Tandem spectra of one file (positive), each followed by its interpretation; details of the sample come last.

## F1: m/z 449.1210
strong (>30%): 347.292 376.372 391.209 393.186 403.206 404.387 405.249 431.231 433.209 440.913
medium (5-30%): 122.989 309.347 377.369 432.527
Best ion formula, uncertain: C23H22NaO8+. Another ion of the same compound would help confirm this. Much of the strong signal is not assigned to this ion. RT = 11.0 min

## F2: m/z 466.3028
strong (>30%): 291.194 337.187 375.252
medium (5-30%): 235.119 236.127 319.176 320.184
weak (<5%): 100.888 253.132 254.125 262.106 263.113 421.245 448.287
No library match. No confident formula. RT = 11.0 min

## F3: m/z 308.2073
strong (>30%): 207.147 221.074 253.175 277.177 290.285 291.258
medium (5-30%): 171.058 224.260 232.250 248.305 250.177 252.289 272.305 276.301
Best ion formula, uncertain: C14H30NO6+. Another ion of the same compound would help confirm this. Much of the strong signal is not assigned to this ion. RT = 11.1 min

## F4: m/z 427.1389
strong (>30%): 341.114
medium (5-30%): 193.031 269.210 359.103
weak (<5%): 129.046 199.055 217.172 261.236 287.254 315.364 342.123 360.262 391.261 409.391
Best ion formula, uncertain: C23H23O8+. This scan alone may not settle the call. RT = 10.7 min

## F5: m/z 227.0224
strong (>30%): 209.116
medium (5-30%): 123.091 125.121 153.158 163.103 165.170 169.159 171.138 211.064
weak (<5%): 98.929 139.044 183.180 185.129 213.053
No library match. No confident formula. RT = 11.1 min

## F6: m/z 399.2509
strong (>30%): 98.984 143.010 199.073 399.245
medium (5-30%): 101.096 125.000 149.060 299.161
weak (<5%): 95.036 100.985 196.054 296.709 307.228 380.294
[M+H]+ of C18H39O7P, probably Tri(butoxyethyl)phosphate, CCCCOCCOP(=O)(OCCOCCCC)OCCOCCCC. Likely class: Organic phosphoric acids and derivatives. RT = 10.9 min.
Structure candidates for C18H39O7P [M+H]+, most likely first: Tri(butoxyethyl)phosphate, CCCCOCCOP(=O)(OCCOCCCC)OCCOCCCC (88%) | none of these (12%)

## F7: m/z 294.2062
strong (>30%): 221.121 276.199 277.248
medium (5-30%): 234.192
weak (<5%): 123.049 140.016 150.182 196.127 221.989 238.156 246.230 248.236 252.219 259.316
Best ion formula, uncertain: C17H28NO3+. Much of the strong signal is not assigned to this ion. RT = 10.9 min

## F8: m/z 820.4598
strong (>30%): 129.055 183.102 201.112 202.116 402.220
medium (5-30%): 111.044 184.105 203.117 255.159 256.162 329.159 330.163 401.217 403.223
Best ion formula, uncertain: C40H68NO16+. What was isolated is the M+2 isotope of that ion. RT = 10.6 min

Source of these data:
Sample origin: Homo sapiens
Acquired on: LTQ Orbitrap Velos
Run details: method: lipidomics LC-MS/MS, positive mode, HSS T3, LTQ Orbitrap Velos; material: primary lung fibroblasts; time: 12 h; treatment: icMERS-CoV infection
Study: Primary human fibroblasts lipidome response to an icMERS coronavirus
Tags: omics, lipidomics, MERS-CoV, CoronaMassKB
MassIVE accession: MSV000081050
